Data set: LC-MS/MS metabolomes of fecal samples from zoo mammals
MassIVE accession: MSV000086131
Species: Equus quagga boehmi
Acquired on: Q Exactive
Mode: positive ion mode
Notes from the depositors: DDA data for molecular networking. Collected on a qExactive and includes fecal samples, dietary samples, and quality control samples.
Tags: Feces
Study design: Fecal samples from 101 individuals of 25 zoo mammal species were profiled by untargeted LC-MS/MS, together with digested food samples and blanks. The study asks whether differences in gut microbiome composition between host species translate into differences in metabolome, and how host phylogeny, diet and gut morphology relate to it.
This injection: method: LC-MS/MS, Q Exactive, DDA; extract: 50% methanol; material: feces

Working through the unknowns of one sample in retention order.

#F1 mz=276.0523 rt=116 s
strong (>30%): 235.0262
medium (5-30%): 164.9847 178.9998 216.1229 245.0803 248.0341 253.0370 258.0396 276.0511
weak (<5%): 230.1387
Likely metal adduct ion.

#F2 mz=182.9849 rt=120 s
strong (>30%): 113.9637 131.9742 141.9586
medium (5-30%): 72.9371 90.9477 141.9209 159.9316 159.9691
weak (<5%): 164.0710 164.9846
Likely inorganic or metal-containing ion.

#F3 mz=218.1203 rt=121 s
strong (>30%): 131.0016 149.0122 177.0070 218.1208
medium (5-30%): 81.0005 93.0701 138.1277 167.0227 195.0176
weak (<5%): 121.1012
Tentative composition C10H20NO2S+. Some main peaks are unassigned, so the spectrum may be mixed.

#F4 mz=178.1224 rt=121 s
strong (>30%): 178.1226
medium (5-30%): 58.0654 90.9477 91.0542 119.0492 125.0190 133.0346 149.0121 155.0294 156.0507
Tentative composition C11H16NO+.

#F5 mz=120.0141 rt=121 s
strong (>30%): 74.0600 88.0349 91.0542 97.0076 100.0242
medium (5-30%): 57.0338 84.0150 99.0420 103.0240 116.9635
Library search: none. No confident formula.

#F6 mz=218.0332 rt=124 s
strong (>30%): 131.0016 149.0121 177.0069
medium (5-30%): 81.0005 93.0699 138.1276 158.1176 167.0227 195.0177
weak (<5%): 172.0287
Likely metal adduct ion.

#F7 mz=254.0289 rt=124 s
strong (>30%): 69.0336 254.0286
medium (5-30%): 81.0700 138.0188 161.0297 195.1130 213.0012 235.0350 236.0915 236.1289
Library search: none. No confident formula. Fragments with one fitting formula: 69.0336 C4H5O+.

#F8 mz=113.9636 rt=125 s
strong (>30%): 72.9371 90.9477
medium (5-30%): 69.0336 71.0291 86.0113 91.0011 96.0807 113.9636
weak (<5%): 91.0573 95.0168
Likely iron adduct ion: FeC2H4NO+.
